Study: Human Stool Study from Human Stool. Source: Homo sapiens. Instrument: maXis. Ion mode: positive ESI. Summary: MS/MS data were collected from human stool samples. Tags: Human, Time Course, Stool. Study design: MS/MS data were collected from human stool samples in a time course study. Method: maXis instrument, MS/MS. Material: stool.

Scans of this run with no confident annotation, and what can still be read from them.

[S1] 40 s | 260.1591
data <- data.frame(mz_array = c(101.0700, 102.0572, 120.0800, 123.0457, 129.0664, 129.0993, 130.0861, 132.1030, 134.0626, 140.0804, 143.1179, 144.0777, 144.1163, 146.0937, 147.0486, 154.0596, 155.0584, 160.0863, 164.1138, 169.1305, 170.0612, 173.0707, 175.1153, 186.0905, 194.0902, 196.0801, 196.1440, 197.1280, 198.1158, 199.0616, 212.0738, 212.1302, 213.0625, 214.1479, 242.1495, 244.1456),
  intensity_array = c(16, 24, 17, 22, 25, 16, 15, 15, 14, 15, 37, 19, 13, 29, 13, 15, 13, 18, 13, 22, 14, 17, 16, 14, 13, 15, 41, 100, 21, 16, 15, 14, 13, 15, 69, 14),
  ann = c("C4H9N2O+", NA, "C8H10N+", NA, "C5H9N2O2+", NA, "C6H12NO2+", NA, NA, "C6H10N3O+", "C7H15N2O+", NA, NA, NA, NA, NA, NA, "C9H10N3+", NA, NA, NA, NA, NA, NA, "C9H12N3O2+", NA, "C10H18N3O+", "C10H17N2O2+", NA, NA, NA, NA, NA, NA, "C11H20N3O3+", NA))
Call: Tentative composition C11H22N3O4+.

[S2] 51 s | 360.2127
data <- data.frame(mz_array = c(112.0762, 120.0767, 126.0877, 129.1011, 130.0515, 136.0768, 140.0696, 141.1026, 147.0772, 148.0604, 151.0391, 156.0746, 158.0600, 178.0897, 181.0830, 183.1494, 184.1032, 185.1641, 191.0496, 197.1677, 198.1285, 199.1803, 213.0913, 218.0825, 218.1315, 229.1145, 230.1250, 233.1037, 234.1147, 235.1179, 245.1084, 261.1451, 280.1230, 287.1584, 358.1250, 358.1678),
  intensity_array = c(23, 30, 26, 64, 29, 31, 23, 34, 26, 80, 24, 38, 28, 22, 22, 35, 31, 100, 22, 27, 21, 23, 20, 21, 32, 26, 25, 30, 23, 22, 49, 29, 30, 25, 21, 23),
  ann = c("C6H10NO+", "C3H10N3O2+", NA, "C6H13N2O+", NA, NA, "C7H10NO2+", "C7H13N2O+", NA, "C5H10NO4+", "C8H7O3+", "C6H10N3O2+", "C10H8NO+", NA, NA, "C10H19N2O+", NA, "C10H21N2O+", NA, NA, NA, "C11H23N2O+", "C14H13O2+", NA, NA, NA, NA, NA, NA, "C10H19O6+", NA, NA, NA, "C13H23N2O5+", NA, NA))
Call: Tentative composition C16H30N3O6+. The call may need more than this one scan.

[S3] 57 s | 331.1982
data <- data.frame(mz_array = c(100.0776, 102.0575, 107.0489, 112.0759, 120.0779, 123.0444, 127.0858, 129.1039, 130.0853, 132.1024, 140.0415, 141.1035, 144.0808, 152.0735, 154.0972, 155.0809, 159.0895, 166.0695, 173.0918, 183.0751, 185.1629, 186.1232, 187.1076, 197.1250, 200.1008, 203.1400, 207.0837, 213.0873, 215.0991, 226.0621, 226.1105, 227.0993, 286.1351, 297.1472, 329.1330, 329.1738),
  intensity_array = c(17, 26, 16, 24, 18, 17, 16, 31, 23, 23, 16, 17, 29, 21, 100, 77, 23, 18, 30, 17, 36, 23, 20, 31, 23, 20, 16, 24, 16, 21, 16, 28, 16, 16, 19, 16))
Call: Small ions: 132.1024 C6H14NO2+, 123.0444 C7H7O2+, 112.0759 C6H10NO+. No confident formula. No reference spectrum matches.

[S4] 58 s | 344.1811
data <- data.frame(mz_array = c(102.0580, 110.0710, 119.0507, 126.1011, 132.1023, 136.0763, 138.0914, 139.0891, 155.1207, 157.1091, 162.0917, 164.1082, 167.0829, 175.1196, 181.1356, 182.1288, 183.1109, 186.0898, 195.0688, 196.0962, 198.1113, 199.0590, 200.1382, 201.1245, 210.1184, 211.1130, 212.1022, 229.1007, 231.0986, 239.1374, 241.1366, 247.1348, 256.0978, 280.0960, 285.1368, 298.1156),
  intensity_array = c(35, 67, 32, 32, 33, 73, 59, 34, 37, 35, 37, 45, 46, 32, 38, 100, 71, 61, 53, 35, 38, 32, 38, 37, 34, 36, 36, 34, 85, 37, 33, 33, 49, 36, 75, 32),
  ann = c(NA, "C5H8N3+", NA, "C6H12N3+", "C6H14NO2+", NA, "C8H12NO+", NA, NA, NA, "C10H12NO+", NA, NA, NA, NA, NA, "C9H15N2O2+", "C12H12NO+", NA, "C10H14NO3+", "C10H16NO3+", "C9H11O5+", "C9H18N3O2+", NA, NA, NA, "C9H14N3O3+", NA, NA, "C12H19N2O3+", "C8H21N2O6+", NA, NA, NA, NA, NA))
Call: Tentative composition C15H26N3O6+. The call may need more than this one scan.
Possible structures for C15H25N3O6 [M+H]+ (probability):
30% Glu-Pro-Val, CC(C)C(NC(=O)C1CCCN1C(=O)C(N)CCC(=O)O)C(=O)O
70% not listed

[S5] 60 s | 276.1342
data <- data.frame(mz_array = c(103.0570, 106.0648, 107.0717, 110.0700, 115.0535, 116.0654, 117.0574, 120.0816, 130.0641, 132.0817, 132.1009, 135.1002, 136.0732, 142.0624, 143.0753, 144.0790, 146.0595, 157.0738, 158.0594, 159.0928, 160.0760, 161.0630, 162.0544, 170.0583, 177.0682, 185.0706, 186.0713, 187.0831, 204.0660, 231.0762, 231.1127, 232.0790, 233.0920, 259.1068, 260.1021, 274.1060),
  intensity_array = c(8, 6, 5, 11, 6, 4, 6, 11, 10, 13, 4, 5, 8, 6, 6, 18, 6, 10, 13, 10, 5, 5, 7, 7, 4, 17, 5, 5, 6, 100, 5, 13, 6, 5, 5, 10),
  ann = c(NA, "C7H8N+", NA, "C5H8N3+", "C9H7+", NA, NA, NA, "C9H8N+", NA, "C6H14NO2+", NA, NA, NA, NA, "C10H10N+", "C9H8NO+", "C10H9N2+", "C10H8NO+", NA, "C10H10NO+", NA, "C9H8NO2+", "C11H8NO+", NA, "C11H9N2O+", NA, NA, "C11H10NO3+", "C12H11N2O3+", "C13H15N2O2+", NA, "C12H13N2O3+", "C14H15N2O3+", "C13H14N3O3+", NA))
Call: Tentative composition C14H18N3O3+. The call may need more than this one scan.
Possible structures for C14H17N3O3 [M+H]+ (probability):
19% Alanyl-tryptophan, CC(N)C(=O)NC(Cc1c[nH]c2ccccc12)C(=O)O
81% not listed

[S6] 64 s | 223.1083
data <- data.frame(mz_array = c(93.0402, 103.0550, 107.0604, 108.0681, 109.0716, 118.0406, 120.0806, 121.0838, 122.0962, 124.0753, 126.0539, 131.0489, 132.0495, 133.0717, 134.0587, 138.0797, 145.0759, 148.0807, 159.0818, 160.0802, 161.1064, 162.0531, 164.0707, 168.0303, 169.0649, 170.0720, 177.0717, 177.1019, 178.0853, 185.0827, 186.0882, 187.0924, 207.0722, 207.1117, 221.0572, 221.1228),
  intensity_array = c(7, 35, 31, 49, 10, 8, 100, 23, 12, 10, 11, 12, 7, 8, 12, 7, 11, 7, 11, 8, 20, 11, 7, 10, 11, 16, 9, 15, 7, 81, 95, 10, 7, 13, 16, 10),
  ann = c(NA, "C8H7+", "C6H7N2+", NA, NA, NA, "C8H10N+", NA, "C8H12N+", "C7H10NO+", "C6H8NO2+", "C9H7O+", NA, NA, "C8H8NO+", NA, "C9H9N2+", NA, NA, NA, "C10H13N2+", "C9H8NO2+", "C9H10NO2+", NA, NA, NA, NA, "C10H13N2O+", "C10H12NO2+", NA, NA, NA, NA, NA, NA, NA))
Call: [M+H]+ of C11H14N2O3; a weak lead is Glycyl-phenylalanine, NCC(=O)NC(Cc1ccccc1)C(=O)O or something close to it. This scan alone may not settle the call.
Possible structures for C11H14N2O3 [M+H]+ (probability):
51% Glycyl-phenylalanine, NCC(=O)NC(Cc1ccccc1)C(=O)O
49% not listed

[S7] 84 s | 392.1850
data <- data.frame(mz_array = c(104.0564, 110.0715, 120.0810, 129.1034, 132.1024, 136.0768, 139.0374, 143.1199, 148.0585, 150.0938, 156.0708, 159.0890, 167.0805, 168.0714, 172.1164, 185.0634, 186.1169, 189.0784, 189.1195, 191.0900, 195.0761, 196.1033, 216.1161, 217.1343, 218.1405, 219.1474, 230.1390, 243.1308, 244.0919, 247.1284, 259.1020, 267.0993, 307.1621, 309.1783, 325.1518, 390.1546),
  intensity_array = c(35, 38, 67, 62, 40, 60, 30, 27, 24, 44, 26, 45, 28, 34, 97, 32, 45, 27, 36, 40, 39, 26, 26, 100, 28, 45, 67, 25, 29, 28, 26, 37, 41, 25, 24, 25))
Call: Small ions: 132.1024 C6H14NO2+, 120.0810 C8H10N+. Commonly read as 120.0810 (phenylalanine immonium), though other structures fit. No confident formula. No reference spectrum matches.

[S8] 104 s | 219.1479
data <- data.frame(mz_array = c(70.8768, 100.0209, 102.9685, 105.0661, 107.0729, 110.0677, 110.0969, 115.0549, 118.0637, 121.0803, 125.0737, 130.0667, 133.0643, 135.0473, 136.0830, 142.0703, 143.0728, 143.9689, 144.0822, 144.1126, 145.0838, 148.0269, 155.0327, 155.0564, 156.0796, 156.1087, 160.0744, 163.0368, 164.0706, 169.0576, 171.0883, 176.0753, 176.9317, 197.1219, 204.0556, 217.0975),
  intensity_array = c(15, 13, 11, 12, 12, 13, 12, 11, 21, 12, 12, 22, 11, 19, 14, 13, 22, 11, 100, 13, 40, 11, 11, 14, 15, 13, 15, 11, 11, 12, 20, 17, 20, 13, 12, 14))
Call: Tentative composition C13H19N2O+. The call may need more than this one scan. Much of the strong signal is not assigned to this ion.

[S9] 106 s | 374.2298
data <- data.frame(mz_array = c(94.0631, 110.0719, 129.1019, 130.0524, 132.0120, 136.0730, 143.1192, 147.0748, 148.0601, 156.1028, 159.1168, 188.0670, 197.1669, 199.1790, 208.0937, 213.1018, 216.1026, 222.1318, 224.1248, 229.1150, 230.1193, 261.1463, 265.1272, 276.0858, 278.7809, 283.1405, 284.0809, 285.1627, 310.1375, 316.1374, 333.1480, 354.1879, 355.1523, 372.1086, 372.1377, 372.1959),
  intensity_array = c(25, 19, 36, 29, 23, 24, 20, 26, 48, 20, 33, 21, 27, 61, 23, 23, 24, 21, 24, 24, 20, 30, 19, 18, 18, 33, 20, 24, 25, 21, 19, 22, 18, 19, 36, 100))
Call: Small ions: 159.1168 C12H15+, 147.0748 C5H11N2O3+. No confident formula. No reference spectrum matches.

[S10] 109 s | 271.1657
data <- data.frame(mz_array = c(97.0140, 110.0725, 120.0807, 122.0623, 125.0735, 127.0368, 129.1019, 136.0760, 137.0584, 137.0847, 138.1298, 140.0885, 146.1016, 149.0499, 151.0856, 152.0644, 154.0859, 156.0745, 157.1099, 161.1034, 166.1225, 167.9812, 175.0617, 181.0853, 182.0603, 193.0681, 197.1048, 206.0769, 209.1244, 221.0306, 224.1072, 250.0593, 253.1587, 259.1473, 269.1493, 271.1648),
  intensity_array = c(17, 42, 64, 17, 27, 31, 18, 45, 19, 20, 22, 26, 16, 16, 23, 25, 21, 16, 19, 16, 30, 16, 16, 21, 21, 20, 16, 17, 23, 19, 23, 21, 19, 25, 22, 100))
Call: Small ions: 166.1225 C10H16NO+, 136.0760 C8H10NO+, 120.0807 C8H10N+. Commonly read as 136.0760 (tyrosine immonium), 120.0807 (phenylalanine immonium), though other structures fit. Tentative formulas, best first: C13H23N2O4+, score 0.15. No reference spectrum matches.

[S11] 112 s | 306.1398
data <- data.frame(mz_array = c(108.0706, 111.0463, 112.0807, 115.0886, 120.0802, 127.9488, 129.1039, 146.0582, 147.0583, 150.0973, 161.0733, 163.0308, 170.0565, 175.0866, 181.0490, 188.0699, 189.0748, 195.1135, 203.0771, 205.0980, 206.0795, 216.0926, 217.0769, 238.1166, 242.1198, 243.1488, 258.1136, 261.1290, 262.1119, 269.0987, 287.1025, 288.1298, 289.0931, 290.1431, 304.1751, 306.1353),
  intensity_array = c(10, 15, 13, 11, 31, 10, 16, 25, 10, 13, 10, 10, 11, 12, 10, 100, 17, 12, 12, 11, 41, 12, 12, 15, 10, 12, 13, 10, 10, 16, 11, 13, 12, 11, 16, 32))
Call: Mass differences fit H2O to 288.1298. Small ions: 120.0802 C8H10N+. Commonly read as 120.0802 (phenylalanine immonium), though other structures fit. No confident formula. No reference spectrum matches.

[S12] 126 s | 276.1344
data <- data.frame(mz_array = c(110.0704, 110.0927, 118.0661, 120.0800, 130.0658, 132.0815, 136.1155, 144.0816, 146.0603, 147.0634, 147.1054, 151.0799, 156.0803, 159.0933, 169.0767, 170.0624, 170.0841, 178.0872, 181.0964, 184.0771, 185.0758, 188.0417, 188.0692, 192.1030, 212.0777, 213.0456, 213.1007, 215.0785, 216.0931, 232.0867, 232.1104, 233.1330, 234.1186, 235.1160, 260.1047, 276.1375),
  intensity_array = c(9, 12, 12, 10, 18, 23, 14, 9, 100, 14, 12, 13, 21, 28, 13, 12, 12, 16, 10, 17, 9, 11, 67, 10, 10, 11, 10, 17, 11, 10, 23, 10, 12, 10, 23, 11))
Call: Ion C14H18N3O3+, likely [M+H]+ of C14H17N3O3; structure open.

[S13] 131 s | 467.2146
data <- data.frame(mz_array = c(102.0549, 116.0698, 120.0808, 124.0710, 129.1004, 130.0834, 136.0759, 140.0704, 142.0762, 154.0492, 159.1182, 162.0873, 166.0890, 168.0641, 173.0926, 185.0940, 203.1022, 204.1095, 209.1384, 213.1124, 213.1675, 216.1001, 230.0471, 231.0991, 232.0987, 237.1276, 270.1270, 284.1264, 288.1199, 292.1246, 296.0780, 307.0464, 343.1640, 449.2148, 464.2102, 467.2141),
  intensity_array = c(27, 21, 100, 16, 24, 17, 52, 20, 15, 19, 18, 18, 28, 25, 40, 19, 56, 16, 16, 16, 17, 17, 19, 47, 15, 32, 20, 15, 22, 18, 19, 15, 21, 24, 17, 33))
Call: Small ions: 136.0759 C8H10NO+, 120.0808 C8H10N+, 116.0698 C5H10NO2+, 102.0549 C4H8NO2+. Commonly read as 136.0759 (tyrosine immonium), 120.0808 (phenylalanine immonium), though other structures fit. No confident formula. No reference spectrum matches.

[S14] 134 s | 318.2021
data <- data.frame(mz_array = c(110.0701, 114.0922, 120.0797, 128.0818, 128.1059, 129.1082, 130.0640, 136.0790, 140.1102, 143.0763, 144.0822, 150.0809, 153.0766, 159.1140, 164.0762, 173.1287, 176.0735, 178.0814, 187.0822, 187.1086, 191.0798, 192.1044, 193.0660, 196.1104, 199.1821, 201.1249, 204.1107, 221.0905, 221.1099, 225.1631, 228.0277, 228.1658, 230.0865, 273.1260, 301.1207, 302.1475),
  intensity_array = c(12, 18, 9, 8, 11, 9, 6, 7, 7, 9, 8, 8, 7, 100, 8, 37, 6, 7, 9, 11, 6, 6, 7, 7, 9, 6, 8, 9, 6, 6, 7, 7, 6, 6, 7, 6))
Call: Tentative composition C14H28N3O5+. This scan alone may not settle the call.

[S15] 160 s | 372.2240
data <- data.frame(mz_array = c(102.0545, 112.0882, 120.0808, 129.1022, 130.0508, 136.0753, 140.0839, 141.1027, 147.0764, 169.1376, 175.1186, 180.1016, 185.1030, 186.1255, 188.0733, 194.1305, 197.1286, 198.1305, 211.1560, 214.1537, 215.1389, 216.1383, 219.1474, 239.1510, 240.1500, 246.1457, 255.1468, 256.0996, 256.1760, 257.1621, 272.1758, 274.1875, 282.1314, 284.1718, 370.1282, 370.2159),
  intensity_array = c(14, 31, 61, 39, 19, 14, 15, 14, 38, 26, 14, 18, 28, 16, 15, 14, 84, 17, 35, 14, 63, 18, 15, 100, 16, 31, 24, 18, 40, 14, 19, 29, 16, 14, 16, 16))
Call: Small ions: 141.1027 C7H13N2O+, 129.1022 C6H13N2O+, 120.0808 C8H10N+, 102.0545 C4H8NO2+. Commonly read as 120.0808 (phenylalanine immonium), though other structures fit. No confident formula. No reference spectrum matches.
